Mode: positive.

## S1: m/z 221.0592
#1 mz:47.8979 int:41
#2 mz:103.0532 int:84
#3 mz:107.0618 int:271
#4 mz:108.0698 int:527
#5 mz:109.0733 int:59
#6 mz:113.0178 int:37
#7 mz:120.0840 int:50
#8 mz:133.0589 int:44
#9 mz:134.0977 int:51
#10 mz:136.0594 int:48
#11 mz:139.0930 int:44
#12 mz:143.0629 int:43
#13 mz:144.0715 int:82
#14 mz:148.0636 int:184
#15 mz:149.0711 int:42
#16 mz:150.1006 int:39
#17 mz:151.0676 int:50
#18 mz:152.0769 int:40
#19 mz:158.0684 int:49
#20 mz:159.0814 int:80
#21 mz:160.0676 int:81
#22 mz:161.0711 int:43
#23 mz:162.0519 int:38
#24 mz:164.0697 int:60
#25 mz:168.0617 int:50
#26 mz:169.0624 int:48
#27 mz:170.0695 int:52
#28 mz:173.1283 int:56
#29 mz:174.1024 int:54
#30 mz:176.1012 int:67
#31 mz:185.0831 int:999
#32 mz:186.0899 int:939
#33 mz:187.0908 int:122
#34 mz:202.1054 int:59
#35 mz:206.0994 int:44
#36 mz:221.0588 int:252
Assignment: C10H10ClN4+; most likely C10H9ClN4 as [M+H]+. No structure assigned. This scan alone may not settle the call. Confidence 0.91. Eluted at 33 s.
Possible structures for C10H9ClN4 [M+H]+ (probability): 0.26 4-N-(6-chloropyridazin-3-yl)benzene-1,4-diamine, Nc1ccc(Nc2ccc(Cl)nn2)cc1 | 0.04 4-N-(5-chloropyrimidin-2-yl)benzene-1,4-diamine, Nc1ccc(Nc2ncc(Cl)cn2)cc1 | 0.03 Nc1ccc(Nc2nccc(Cl)n2)cc1 (in silico) | 0.67 other
Peak assignments: 103.0532: C8H7+ (C2H3ClN4 lost) | 107.0618: C6H7N2+ (C4H3ClN2 lost) | 170.0695: C10H8N3+ (H2ClN lost) | 185.0831: C10H9N4+ (HCl lost) | 221.0588: C10H10ClN4+ (precursor)

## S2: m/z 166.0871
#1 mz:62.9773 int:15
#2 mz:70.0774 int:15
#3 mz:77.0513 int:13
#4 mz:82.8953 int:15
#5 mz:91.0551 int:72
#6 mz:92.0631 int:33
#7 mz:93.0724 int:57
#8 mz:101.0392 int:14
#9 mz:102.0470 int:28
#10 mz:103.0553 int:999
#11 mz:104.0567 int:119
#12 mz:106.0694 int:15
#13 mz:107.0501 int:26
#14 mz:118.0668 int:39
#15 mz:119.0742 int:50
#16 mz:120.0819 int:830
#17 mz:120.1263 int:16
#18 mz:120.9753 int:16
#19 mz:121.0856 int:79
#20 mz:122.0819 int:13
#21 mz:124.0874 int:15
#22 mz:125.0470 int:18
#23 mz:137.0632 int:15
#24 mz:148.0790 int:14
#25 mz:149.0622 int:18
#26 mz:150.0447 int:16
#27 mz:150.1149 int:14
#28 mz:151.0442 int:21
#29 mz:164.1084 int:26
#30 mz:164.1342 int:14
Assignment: Tentatively Phenylalanine, NC(Cc1ccccc1)C(=O)O or a related isomer (C9H11NO2, [M+H]+). Confidence 0.53. Eluted at 33 s.
Possible structures for C9H11NO2 [M+H]+ (probability): 0.35 Phenylalanine, NC(Cc1ccccc1)C(=O)O | 0.65 other
Peak assignments: 91.0551: C7H7+ (C2H5NO2 lost) | 103.0553: C8H7+ (CH5NO2 lost) | 120.0819: C8H10N+ (CH2O2 lost)

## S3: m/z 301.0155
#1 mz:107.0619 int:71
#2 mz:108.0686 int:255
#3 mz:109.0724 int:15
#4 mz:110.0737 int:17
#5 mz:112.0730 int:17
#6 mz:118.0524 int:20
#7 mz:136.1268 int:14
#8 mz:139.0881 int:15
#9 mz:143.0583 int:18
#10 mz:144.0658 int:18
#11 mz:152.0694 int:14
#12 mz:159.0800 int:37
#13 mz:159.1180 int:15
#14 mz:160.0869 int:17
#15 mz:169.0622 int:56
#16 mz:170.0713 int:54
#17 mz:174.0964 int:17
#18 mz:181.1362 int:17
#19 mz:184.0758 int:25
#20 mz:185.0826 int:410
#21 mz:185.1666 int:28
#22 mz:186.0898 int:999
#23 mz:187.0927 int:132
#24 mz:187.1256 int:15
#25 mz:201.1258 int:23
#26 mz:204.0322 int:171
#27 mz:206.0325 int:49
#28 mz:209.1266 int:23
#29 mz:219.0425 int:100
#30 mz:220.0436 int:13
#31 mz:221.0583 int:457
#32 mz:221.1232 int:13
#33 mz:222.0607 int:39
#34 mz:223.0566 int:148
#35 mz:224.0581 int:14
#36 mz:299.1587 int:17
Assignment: Precursor loses SO3 to 221.0583. Candidate ion formulas, none certain: C10H10ClN4O3S+ (75% of fragment height). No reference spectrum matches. Eluted at 35 s.

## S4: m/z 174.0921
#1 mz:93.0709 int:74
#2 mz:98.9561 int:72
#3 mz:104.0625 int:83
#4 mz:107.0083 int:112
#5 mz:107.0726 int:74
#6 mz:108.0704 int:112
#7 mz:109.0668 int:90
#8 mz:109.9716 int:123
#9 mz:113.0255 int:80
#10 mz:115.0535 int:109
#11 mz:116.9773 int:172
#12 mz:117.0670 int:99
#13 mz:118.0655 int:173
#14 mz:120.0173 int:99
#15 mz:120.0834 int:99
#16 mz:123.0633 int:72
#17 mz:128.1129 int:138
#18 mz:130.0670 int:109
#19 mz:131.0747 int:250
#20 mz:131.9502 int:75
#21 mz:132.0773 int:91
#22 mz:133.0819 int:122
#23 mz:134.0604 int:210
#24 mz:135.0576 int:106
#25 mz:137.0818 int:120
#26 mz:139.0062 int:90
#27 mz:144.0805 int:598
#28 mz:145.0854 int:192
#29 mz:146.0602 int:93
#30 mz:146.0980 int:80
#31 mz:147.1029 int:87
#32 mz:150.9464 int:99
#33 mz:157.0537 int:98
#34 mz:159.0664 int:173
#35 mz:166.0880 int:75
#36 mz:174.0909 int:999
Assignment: Tentative composition C11H12NO+. Eluted at 37 s.

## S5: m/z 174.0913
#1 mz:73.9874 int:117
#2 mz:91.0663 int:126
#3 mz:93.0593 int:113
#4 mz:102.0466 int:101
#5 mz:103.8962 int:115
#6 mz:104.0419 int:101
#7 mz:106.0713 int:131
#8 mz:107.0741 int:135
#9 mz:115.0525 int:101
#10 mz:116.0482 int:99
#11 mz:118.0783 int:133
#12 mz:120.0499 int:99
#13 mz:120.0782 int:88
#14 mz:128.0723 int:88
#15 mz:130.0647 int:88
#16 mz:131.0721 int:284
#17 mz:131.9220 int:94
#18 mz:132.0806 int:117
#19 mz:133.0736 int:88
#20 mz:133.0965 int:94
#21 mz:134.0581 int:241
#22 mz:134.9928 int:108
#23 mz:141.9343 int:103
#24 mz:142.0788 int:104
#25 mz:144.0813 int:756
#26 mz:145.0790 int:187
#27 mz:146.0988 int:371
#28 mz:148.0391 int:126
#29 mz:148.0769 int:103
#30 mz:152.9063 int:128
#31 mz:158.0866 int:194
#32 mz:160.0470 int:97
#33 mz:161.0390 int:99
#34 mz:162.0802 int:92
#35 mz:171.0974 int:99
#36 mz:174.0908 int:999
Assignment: C11H12NO+; most likely C11H11NO as [M+H]+. No structure assigned. Eluted at 44 s.

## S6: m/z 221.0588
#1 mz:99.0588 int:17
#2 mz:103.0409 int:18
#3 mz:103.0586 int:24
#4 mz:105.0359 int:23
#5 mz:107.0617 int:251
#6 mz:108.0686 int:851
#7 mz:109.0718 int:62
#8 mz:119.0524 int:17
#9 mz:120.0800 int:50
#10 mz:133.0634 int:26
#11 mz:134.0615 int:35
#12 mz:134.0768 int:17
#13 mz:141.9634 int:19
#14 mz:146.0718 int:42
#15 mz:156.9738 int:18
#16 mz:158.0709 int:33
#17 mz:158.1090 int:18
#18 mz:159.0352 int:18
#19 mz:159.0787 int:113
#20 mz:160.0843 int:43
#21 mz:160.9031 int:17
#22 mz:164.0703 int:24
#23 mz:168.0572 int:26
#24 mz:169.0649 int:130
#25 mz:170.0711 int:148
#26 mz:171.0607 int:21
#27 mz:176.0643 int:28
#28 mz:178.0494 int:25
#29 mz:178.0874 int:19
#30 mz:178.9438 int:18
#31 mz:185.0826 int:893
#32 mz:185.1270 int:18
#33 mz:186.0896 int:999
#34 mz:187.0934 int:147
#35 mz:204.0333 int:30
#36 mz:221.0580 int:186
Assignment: C10H10ClN4+; most likely C10H9ClN4 as [M+H]+. No structure assigned. This scan alone may not settle the call. Confidence 0.91. Eluted at 58 s.
Possible structures for C10H9ClN4 [M+H]+ (probability): 0.26 4-N-(6-chloropyridazin-3-yl)benzene-1,4-diamine, Nc1ccc(Nc2ccc(Cl)nn2)cc1 | 0.04 4-N-(5-chloropyrimidin-2-yl)benzene-1,4-diamine, Nc1ccc(Nc2ncc(Cl)cn2)cc1 | 0.03 Nc1ccc(Nc2nccc(Cl)n2)cc1 (in silico) | 0.67 other
Peak assignments: 107.0617: C6H7N2+ (C4H3ClN2 lost) | 120.0800: C8H10N+ (C2ClN3 lost) | 146.0718: C8H8N3+ (C2H2ClN lost) | 170.0711: C10H8N3+ (H2ClN lost) | 185.0826: C10H9N4+ (HCl lost) | 221.0580: C10H10ClN4+ (precursor)

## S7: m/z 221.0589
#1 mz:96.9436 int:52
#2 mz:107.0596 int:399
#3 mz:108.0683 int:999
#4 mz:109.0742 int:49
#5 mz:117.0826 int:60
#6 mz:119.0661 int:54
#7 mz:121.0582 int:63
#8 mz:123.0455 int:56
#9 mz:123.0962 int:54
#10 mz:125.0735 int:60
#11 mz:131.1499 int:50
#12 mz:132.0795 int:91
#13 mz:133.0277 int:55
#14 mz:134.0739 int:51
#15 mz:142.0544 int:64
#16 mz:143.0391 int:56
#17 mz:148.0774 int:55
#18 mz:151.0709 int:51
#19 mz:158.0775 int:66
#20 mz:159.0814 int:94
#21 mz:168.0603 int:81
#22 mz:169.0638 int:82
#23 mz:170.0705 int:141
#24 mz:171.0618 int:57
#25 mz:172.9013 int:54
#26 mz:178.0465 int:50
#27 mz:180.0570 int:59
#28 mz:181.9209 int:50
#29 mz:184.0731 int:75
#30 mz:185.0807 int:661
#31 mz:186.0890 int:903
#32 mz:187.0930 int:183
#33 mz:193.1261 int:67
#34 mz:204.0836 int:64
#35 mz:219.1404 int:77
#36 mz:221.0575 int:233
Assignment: C10H10ClN4+; most likely C10H9ClN4 as [M+H]+. No structure assigned. Confidence 0.76. Eluted at 66 s.
Possible structures for C10H9ClN4 [M+H]+ (probability): 0.22 4-N-(6-chloropyridazin-3-yl)benzene-1,4-diamine, Nc1ccc(Nc2ccc(Cl)nn2)cc1 | 0.78 other
Peak assignments: 107.0596: C6H7N2+ (C4H3ClN2 lost) | 132.0795: C9H10N+ (CClN3 lost) | 170.0705: C10H8N3+ (H2ClN lost) | 185.0807: C10H9N4+ (HCl lost) | 221.0575: C10H10ClN4+ (precursor)

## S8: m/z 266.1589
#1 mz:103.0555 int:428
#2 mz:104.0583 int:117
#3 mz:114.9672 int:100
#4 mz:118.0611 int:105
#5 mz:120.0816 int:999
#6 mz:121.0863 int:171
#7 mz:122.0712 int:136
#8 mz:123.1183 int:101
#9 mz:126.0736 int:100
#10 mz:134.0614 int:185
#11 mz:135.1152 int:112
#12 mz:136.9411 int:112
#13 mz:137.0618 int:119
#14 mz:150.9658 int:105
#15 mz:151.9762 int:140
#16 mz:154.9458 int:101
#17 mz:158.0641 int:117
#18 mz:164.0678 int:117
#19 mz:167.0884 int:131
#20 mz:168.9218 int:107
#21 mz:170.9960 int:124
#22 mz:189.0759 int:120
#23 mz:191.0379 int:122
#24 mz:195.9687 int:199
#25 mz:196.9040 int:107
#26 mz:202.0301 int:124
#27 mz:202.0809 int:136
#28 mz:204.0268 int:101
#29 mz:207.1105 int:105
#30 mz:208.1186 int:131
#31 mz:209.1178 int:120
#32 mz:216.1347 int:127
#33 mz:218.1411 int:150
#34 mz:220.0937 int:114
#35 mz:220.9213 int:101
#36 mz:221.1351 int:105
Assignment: Tentative composition C14H21N2O3+. The selected precursor is its M+1 isotope peak. Eluted at 88 s.

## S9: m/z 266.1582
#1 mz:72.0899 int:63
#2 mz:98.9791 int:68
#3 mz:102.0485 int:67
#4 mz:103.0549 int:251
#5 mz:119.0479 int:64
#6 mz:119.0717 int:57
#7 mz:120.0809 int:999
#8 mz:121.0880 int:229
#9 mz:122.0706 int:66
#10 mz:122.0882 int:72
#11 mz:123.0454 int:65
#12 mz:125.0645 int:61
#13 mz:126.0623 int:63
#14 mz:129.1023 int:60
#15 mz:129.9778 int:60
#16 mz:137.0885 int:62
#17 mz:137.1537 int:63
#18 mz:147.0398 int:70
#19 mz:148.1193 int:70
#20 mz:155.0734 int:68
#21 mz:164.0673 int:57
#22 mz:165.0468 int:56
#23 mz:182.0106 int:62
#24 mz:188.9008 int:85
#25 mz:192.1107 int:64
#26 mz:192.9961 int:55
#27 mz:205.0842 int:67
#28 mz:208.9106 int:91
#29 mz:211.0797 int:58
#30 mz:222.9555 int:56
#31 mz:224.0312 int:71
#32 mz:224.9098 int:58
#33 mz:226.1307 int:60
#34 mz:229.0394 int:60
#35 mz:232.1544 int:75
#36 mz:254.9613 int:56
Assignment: C14H21N2O3+; most likely C14H20N2O3 as [M+H]+. No structure assigned. The selected precursor is its M+1 isotope peak. Confidence 0.85. Eluted at 105 s.

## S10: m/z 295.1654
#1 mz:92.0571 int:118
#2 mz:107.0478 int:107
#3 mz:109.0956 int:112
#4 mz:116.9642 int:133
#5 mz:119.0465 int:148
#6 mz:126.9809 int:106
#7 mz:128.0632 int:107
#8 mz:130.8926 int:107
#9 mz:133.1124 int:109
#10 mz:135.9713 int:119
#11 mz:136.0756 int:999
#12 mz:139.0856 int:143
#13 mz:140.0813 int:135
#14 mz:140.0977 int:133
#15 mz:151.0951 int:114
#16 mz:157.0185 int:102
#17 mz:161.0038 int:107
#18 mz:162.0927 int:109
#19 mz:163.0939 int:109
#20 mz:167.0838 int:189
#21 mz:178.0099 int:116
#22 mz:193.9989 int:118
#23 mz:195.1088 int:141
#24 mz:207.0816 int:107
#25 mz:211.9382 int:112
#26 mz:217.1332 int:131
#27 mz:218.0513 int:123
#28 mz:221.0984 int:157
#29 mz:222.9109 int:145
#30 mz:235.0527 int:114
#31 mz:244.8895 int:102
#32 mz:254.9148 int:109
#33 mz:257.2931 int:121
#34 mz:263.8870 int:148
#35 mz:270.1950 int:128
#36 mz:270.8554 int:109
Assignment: Composition C15H23N2O4+; not identified further. This scan alone may not settle the call. Some main peaks are unassigned, so the spectrum may be mixed. Eluted at 124 s.

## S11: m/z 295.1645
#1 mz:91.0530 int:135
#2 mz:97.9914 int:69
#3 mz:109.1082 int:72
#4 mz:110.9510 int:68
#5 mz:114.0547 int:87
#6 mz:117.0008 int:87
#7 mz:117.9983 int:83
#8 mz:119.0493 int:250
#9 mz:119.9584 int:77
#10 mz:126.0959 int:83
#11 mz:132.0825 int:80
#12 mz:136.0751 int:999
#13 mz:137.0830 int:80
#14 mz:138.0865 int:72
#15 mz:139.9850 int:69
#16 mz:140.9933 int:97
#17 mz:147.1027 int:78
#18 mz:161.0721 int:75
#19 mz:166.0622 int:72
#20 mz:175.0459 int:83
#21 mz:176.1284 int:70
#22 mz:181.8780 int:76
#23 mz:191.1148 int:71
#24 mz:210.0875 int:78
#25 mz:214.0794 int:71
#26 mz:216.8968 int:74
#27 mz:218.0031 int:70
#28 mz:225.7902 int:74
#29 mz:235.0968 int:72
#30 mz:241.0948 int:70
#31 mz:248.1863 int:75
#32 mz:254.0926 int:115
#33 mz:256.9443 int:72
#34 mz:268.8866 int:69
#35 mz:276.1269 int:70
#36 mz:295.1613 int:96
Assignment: C15H23N2O4+; most likely C15H22N2O4 as [M+H]+. No structure assigned. Likely class: Carboxylic acids and derivatives. Confidence 0.81. Eluted at 140 s.
Peak assignments: 91.0530: C7H7+ | 114.0547: C5H8NO2+ (C10H15NO2 lost) | 119.0493: C8H7O+ (C7H16N2O3 lost) | 132.0825: C9H10N+ (C6H13NO4 lost) | 136.0751: C8H10NO+ (C7H13NO3 lost) | 140.9933: C4HN2O4+ (C11H22 lost) | 147.1027: C7H15O3+ (C8H8N2O lost) | 161.0721: C9H9N2O+ (C6H14O3 lost) | 176.1284: C8H18NO3+ (C7H5NO lost) | 235.0968: C13H15O4+ (C2H8N2 lost)

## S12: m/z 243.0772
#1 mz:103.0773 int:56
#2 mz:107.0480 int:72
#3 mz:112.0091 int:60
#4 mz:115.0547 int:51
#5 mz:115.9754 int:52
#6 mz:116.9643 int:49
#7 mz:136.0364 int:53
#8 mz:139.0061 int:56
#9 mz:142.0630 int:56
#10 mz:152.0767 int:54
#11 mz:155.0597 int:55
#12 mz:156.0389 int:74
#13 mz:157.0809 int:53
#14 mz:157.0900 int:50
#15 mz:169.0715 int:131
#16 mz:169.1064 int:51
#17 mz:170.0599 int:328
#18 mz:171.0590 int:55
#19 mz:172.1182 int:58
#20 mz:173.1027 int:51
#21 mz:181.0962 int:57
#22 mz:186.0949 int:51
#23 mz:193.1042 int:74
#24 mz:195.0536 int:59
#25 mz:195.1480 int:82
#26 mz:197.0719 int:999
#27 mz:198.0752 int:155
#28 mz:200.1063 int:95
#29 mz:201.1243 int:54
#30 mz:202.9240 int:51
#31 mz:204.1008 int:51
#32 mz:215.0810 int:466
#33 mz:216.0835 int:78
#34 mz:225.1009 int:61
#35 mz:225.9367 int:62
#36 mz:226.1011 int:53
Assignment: C13H11N2O3+; most likely C13H10N2O3 as [M+H]+. No structure assigned. Confidence 0.83. Eluted at 163 s.
Peak assignments: 107.0480: C7H7O+ (C6H4N2O2 lost) | 115.0547: C9H7+ (C4H4N2O3 lost) | 155.0597: C10H7N2+ (C3H4O3 lost) | 170.0599: C11H8NO+ (C2H3NO2 lost) | 195.0536: C12H7N2O+ (CH4O2 lost) | 197.0719: C12H9N2O+ (CH2O2 lost) | 215.0810: C12H11N2O2+ (CO lost)

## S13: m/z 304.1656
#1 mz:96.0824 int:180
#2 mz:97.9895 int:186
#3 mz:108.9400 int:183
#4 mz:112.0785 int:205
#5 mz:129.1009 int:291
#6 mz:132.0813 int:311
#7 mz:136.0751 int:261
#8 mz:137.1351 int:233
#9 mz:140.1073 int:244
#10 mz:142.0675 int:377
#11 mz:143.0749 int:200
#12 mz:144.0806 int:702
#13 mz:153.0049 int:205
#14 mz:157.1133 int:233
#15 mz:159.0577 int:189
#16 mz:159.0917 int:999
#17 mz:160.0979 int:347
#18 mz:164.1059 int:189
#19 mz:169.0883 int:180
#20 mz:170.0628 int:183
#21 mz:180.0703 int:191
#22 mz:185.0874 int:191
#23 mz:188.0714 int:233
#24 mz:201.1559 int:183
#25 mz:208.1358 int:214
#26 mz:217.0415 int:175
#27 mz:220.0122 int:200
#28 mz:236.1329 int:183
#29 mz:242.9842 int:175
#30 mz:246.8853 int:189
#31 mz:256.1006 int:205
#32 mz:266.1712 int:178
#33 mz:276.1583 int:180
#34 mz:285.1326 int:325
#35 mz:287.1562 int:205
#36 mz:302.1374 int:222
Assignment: Tentative composition C16H22N3O3+. Some main peaks are unassigned, so the spectrum may be mixed. Eluted at 169 s.

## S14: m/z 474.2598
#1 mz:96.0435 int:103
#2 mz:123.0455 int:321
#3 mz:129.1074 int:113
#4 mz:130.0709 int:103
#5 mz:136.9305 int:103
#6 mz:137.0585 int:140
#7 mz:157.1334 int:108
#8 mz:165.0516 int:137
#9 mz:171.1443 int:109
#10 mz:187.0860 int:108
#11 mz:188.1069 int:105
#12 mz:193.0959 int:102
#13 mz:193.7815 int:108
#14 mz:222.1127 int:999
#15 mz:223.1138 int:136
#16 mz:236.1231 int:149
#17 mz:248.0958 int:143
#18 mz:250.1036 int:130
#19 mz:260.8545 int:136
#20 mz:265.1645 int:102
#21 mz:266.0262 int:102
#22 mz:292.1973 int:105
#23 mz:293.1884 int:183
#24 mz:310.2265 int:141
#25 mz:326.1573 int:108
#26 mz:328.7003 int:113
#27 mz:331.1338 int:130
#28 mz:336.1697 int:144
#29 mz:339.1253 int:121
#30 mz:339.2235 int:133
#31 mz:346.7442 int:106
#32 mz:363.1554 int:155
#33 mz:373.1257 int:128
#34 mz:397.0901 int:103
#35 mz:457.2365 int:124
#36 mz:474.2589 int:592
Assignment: Tentative composition C25H36N3O6+. Confidence 0.55. Eluted at 181 s.
Peak assignments: 96.0435: C5H6NO+ | 123.0455: C7H7O2+ | 157.1334: C8H17N2O+ | 165.0516: C4H9N2O5+ | 187.0860: C11H11N2O+ | 188.1069: C12H14NO+ | 193.0959: C10H13N2O2+ | 222.1127: C12H16NO3+ | 236.1231: C8H18N3O5+ | 250.1036: C8H16N3O6+ | 265.1645: C12H25O6+ | 310.2265: C20H28N3+ (C5H8O6 lost) | 331.1338: C22H19O3+ (C3H17N3O3 lost) | 457.2365: C25H33N2O6+ (NH3 lost) | 474.2589: C25H36N3O6+ (precursor)

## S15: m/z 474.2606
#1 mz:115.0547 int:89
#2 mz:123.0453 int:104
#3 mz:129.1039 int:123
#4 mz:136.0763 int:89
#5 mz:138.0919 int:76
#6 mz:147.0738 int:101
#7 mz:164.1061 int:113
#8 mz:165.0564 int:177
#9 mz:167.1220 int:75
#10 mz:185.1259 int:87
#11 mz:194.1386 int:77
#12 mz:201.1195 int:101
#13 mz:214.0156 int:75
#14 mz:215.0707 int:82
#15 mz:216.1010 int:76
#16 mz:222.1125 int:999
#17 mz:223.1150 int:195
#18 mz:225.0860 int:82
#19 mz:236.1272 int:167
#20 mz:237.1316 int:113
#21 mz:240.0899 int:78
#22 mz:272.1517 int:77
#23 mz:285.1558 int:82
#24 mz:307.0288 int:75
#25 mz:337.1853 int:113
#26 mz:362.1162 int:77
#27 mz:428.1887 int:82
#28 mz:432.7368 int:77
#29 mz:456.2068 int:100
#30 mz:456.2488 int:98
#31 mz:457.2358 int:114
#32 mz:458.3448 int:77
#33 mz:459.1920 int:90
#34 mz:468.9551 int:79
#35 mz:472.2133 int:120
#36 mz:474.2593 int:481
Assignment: Tentative composition C25H36N3O6+. Confidence 0.55. Eluted at 182 s.
Possible structures for C25H35N3O6 [M+H]+ (probability): 0.21 Di-dihydrocaffeoyl spermidine, O=C(CCc1ccc(O)c(O)c1)NCCCCNCCCNC(=O)CCc1ccc(O)c(O)c1 | 0.79 other
Peak assignments: 115.0547: C9H7+ | 123.0453: C7H7O2+ | 129.1039: C6H13N2O+ | 136.0763: C8H10NO+ | 138.0919: C8H12NO+ | 164.1061: C10H14NO+ | 165.0564: C9H9O3+ | 194.1386: C8H20NO4+ | 215.0707: C13H11O3+ | 216.1010: C13H14NO2+ | 222.1125: C12H16NO3+ | 225.0860: C10H13N2O4+ | 236.1272: C13H18NO3+ | 237.1316: C10H21O6+ | 456.2488: C25H34N3O5+ (H2O lost) | 457.2358: C25H33N2O6+ (NH3 lost) | 474.2593: C25H36N3O6+ (precursor)

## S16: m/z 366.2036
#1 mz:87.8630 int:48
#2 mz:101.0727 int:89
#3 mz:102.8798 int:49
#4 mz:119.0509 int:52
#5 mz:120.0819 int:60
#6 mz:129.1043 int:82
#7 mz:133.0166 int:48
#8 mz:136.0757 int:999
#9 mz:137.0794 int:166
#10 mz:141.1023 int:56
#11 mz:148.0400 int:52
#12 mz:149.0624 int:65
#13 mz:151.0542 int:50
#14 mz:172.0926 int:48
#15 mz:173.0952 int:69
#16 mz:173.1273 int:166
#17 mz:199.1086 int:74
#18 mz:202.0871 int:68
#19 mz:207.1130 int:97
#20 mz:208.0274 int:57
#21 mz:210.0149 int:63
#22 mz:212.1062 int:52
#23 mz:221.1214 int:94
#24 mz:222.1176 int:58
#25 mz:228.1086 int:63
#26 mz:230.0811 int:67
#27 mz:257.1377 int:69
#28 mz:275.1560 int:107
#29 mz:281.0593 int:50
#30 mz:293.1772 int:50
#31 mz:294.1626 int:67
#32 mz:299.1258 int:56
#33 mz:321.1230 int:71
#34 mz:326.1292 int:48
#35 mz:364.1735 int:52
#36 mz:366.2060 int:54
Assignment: Tentative composition C18H28N3O5+. Confidence 0.58. Eluted at 184 s.
Possible structures for C18H27N3O5 [M+H]+ (probability): 0.07 Tyr-Ala-Leu, CC(C)CC(NC(=O)C(C)NC(=O)C(N)Cc1ccc(O)cc1)C(=O)O | 0.04 Tyr-Ile-Ala, CCC(C)C(NC(=O)C(N)Cc1ccc(O)cc1)C(=O)NC(C)C(=O)O | 0.03 Tyr-Ala-Ile, CCC(C)C(NC(=O)C(C)NC(=O)C(N)Cc1ccc(O)cc1)C(=O)O | 0.86 other
Peak assignments: 101.0727: C4H9N2O+ | 119.0509: C8H7O+ | 120.0819: C8H10N+ | 136.0757: C8H10NO+ | 141.1023: C7H13N2O+ | 148.0400: C8H6NO2+ | 151.0542: C12H7+ | 173.0952: C12H13O+ (C6H15N3O4 lost) | 173.1273: C8H17N2O2+ (C10H11NO3 lost) | 199.1086: C9H15N2O3+ (C9H13NO2 lost) | 202.0871: C12H12NO2+ (C6H16N2O3 lost) | 207.1130: C11H15N2O2+ (C7H13NO3 lost) | 210.0149: C7H4N3O5+ (C11H24 lost) | 257.1377: C13H21O5+ (C5H7N3 lost) | 293.1772: C17H25O4+ (CH3N3O lost) | 294.1626: C18H20N3O+ (H8O4 lost) | 366.2060: C18H28N3O5+ (precursor)

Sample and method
Organism: Homo sapiens
MS platform: maXis
Study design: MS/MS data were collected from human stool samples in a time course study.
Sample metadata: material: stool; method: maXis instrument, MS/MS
Study: Human Stool Study from Human Stool
